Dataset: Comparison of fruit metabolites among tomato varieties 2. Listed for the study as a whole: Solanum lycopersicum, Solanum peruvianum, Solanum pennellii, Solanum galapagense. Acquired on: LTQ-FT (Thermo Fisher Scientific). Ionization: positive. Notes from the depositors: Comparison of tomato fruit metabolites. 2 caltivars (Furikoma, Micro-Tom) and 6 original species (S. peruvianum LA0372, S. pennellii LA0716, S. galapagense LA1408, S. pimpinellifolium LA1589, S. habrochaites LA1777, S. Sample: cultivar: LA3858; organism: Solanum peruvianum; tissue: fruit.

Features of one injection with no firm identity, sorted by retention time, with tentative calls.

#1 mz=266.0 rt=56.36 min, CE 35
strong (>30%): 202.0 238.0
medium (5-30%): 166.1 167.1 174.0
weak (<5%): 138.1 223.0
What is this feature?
Reads as inorganic or metal-containing ion. A better scan would help confirm this.

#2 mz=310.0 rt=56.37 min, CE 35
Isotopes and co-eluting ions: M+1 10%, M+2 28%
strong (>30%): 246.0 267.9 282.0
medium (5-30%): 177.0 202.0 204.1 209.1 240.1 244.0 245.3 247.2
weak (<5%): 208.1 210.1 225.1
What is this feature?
Reads as inorganic or metal-containing ion. A better scan would help confirm this.

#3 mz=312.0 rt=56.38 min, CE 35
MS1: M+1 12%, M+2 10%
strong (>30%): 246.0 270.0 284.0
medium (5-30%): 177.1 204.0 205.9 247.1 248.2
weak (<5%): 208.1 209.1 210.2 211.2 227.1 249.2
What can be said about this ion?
Reads as inorganic or metal-containing ion. A better scan would help confirm this.

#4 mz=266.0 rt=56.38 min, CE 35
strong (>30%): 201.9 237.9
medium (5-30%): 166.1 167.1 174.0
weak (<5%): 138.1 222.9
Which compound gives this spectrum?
Reads as inorganic or metal-containing ion.

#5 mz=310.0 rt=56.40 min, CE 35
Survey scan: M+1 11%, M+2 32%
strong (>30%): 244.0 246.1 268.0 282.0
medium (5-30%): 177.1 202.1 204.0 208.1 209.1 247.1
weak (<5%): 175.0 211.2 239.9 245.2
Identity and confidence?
Reads as inorganic or metal-containing ion. A better scan would help confirm this.

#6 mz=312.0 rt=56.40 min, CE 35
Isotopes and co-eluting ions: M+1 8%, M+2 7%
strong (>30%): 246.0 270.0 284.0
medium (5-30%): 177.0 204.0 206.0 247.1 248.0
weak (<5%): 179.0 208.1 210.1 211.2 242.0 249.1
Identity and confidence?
Reads as inorganic or metal-containing ion. A better scan would help confirm this.

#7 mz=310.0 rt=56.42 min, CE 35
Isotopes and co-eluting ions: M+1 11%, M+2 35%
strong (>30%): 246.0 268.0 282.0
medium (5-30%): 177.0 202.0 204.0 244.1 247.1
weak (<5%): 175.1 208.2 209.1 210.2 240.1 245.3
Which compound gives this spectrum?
Reads as inorganic or metal-containing ion. A better scan would help confirm this.

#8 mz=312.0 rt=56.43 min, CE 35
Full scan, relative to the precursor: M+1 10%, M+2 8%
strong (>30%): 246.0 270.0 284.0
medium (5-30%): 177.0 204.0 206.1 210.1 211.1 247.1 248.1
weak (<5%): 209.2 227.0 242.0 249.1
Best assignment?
Reads as inorganic or metal-containing ion. A better scan would help confirm this.

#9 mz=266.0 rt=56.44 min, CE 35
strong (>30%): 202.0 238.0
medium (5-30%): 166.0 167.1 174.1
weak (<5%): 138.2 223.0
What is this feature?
Reads as inorganic or metal-containing ion. A better scan would help confirm this.

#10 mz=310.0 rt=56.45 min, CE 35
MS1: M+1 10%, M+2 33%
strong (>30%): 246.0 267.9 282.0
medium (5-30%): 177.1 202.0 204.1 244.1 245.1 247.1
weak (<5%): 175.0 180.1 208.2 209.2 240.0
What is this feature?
Reads as inorganic or metal-containing ion. A better scan would help confirm this.

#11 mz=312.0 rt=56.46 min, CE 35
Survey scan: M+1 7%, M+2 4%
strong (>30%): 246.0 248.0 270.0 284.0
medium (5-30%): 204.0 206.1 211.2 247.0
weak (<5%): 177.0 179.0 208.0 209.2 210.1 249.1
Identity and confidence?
Reads as inorganic or metal-containing ion. A better scan would help confirm this.

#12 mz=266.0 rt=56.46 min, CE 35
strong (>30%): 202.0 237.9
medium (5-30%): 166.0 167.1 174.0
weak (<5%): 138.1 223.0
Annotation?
Reads as inorganic or metal-containing ion.

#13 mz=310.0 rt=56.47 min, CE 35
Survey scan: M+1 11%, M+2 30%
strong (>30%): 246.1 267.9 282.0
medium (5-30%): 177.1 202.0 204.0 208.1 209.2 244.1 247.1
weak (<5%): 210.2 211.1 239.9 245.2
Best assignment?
Reads as inorganic or metal-containing ion. A better scan would help confirm this.

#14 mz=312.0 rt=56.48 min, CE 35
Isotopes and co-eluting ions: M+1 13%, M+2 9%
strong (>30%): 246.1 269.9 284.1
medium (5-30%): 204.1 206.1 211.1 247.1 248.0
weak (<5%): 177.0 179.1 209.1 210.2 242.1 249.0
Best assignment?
Reads as inorganic or metal-containing ion. A better scan would help confirm this.

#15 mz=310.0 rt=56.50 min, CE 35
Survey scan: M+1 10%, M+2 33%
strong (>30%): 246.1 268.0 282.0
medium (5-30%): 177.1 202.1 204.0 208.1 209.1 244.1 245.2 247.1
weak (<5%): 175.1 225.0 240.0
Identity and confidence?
Reads as inorganic or metal-containing ion. A better scan would help confirm this.
